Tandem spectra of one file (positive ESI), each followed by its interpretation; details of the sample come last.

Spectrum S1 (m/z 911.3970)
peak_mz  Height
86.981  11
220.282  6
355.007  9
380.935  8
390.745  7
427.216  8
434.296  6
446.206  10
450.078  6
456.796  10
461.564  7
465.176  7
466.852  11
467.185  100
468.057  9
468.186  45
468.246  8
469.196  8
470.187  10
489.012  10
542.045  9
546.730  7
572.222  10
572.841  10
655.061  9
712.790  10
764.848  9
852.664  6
[2M+Na]+ of C22H28N4O6; best candidate, uncertain: mitoxantrone, O=C1c2c(O)ccc(O)c2C(=O)c2c(NCCNCCO)ccc(NCCNCCO)c21. Another ion of the same compound would help confirm this. Confidence 0.52. Observed at 3.2 min.

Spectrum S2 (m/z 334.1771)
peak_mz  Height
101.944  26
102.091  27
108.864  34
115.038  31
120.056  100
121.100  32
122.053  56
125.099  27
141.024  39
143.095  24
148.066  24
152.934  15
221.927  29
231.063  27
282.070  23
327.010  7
The ion is C20H25NNaO2+. Another ion of the same compound would help confirm this. Some main peaks are unassigned, so the spectrum may be mixed. Observed at 3.2 min.

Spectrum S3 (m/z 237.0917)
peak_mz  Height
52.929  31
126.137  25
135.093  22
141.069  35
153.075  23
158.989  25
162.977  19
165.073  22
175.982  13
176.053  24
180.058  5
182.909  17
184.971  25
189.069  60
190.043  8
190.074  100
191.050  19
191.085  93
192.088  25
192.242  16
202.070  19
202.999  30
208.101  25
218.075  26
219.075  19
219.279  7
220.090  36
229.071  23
Neutral losses: CH2O2 to 191.085, C2H6O to 191.050. Best ion formula, uncertain: C16H13O2+. Some main peaks are unassigned, so the spectrum may be mixed. Observed at 3.4 min.

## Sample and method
Mass spectrometer: maXis
Study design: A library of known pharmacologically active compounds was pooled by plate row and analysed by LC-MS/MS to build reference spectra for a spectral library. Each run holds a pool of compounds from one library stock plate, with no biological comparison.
Dose: 10 µM
Extract: methanol
Run type: standard
Dataset: NIH Pharmacologically Active Library
Accession: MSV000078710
